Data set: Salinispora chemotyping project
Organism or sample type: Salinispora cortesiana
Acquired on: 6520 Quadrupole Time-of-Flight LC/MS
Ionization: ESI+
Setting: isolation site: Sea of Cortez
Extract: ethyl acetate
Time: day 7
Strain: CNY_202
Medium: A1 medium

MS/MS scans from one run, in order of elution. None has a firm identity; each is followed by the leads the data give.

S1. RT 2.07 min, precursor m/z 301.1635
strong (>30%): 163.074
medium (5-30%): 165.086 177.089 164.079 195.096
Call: C11H21N6O4+; most likely C11H20N6O4 as [M+H]+. No structure assigned. A better scan would help confirm this. (p = 0.88).
Structure candidates, most likely first: COCNc1nc(N(CO)COC)nc(N(CO)COC)n1 as [M+H-H2O]+: 15%; COCNc1nc(NC(C)=O)nc(N(COC)COC)n1 as [M+H]+: 6%; COCN(CO)c1nc(NCO)nc(N(COC)COC)n1 as [M+H-H2O]+: 5%; COCNc1nc(N(C)COC)nc(N(C=O)COC)n1 as [M+H]+: 3%; not listed: 71%

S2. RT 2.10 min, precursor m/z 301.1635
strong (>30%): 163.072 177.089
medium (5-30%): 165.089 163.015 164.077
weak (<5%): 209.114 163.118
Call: C11H21N6O4+; most likely C11H20N6O4 as [M+H]+. No structure assigned. A better scan would help confirm this. (p = 0.88).
Structure candidates, most likely first: COCNc1nc(N(CO)COC)nc(N(CO)COC)n1 as [M+H-H2O]+: 15%; COCNc1nc(NC(C)=O)nc(N(COC)COC)n1 as [M+H]+: 6%; COCN(CO)c1nc(NCO)nc(N(COC)COC)n1 as [M+H-H2O]+: 5%; COCNc1nc(N(C)COC)nc(N(C=O)COC)n1 as [M+H]+: 3%; not listed: 71%

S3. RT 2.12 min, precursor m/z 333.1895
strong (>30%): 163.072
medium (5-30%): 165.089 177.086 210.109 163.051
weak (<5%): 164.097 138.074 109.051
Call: C12H25N6O5+; most likely C12H24N6O5 as [M+H]+. No structure assigned. A better scan would help confirm this. (p = 0.91).
Structure candidates for C12H24N6O5 [M+H]+, most likely first: COCN(COC)c1nc(NCO)nc(N(COC)COC)n1: 42%; COCNc1nc(N(CO)COC)nc(N(COC)COC)n1: 27%; not listed: 31%

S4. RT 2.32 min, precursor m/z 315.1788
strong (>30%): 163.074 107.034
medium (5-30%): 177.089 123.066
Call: Unassigned.

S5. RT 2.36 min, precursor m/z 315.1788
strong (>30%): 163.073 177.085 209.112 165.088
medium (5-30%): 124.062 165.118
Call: Tentative composition C12H23N6O4+. Another ion of the same compound would help confirm this. (p = 0.51)

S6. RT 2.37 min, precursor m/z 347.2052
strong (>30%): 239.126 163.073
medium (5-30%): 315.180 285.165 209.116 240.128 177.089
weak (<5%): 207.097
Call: Tentatively COCNc1nc(N(COC)COC)nc(N(COC)COC)n1 (C13H26N6O5, [M+H]+). Class: Triazines. (p = 0.68).
Structure candidates for C13H26N6O5 [M+H]+, most likely first: COCNc1nc(N(COC)COC)nc(N(COC)COC)n1: 68%; not listed: 32%

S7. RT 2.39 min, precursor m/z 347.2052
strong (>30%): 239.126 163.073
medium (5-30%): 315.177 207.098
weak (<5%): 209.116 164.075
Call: Tentatively COCNc1nc(N(COC)COC)nc(N(COC)COC)n1 (C13H26N6O5, [M+H]+). Class: Triazines. (p = 0.68).
Structure candidates for C13H26N6O5 [M+H]+, most likely first: COCNc1nc(N(COC)COC)nc(N(COC)COC)n1: 68%; not listed: 32%

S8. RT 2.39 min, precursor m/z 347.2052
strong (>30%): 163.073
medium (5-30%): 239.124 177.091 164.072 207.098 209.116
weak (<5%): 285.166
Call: Tentatively COCNc1nc(N(COC)COC)nc(N(COC)COC)n1 (C13H26N6O5, [M+H]+). Class: Triazines. (p = 0.69).
Structure candidates for C13H26N6O5 [M+H]+, most likely first: COCNc1nc(N(COC)COC)nc(N(COC)COC)n1: 69%; not listed: 31%

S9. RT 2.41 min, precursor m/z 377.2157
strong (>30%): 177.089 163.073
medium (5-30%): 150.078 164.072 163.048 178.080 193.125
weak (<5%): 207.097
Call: [M+H]+ of C14H28N6O6, probably COCN(CO)c1nc(N(COC)COC)nc(N(COC)COC)n1. (p = 0.77).
Structure candidates for C14H28N6O6 [M+H]+, most likely first: COCN(CO)c1nc(N(COC)COC)nc(N(COC)COC)n1: 77%; COCN(COC)c1nc(N(COC)COC)nc(N(COC)OC)n1: 5%; not listed: 18%

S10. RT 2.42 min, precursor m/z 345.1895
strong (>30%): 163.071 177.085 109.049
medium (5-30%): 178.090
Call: Tentative composition C13H25N6O5+. Another ion of the same compound would help confirm this. (p = 0.52)

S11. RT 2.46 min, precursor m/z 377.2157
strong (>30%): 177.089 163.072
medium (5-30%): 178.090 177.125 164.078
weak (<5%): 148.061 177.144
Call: [M+H]+ of C14H28N6O6, probably COCN(CO)c1nc(N(COC)COC)nc(N(COC)COC)n1. (p = 0.78).
Structure candidates for C14H28N6O6 [M+H]+, most likely first: COCN(CO)c1nc(N(COC)COC)nc(N(COC)COC)n1: 78%; COCN(COC)c1nc(N(COC)COC)nc(N(COC)OC)n1: 5%; not listed: 17%

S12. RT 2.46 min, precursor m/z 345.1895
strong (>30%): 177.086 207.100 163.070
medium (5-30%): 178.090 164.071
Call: Tentative composition C13H25N6O5+. Another ion of the same compound would help confirm this. (p = 0.58)

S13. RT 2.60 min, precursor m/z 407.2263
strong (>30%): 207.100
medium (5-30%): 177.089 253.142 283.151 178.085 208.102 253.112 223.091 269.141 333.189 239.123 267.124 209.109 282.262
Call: C15H31N6O7+; most likely C15H30N6O7 as [M+H]+. No structure assigned. A better scan would help confirm this. (p = 0.70).
Structure candidates for C15H30N6O7 [M+H]+, most likely first: COCOCN(COC)c1nc(N(CO)COC)nc(N(COC)COC)n1: 31%; not listed: 69%

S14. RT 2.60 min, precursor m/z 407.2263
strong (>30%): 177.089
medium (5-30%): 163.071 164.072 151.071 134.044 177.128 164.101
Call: C15H31N6O7+; most likely C15H30N6O7 as [M+H]+. No structure assigned. A better scan would help confirm this. (p = 0.70).
Structure candidates for C15H30N6O7 [M+H]+, most likely first: COCOCN(COC)c1nc(N(CO)COC)nc(N(COC)COC)n1: 31%; not listed: 69%

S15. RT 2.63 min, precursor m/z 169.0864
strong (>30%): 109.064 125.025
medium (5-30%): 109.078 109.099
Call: C9H13O3+; most likely C9H12O3 as [M+H]+. No structure assigned. (p = 0.74).
Structure candidates for C9H12O3 [M+H]+, most likely first: (5,5-dimethyl-4-oxocyclopent-2-en-1-yl) acetate, CC(=O)OC1C=CC(=O)C1(C)C: 6%; 2-(5-oxocyclopenten-1-yl)ethyl acetate, CC(=O)OCCC1=CCCC1=O: 3%; (2,5-dimethylideneoxan-4-yl) acetate, C=C1CC(OC(C)=O)C(=C)CO1: 3%; not listed: 88%

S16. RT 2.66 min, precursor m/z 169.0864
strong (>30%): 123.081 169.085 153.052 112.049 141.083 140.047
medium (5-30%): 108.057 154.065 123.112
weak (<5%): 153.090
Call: C9H13O3+; most likely C9H12O3 as [M+H]+. No structure assigned. (p = 0.84)

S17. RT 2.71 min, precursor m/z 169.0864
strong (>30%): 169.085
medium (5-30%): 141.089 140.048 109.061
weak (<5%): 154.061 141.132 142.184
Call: Tentative composition C9H13O3+.

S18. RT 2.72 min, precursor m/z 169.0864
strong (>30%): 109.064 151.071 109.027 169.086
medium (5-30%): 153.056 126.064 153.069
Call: The ion is C9H13O3+. A better scan would help confirm this.

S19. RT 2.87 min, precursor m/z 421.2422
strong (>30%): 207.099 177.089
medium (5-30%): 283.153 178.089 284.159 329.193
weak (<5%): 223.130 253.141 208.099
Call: [M+H]+ of C16H32N6O7, probably COCOCN(COC)c1nc(N(COC)COC)nc(N(COC)COC)n1. Class: Organonitrogen compounds. (p = 0.76).
Structure candidates for C16H32N6O7 [M+H]+, most likely first: COCOCN(COC)c1nc(N(COC)COC)nc(N(COC)COC)n1: 76%; not listed: 24%
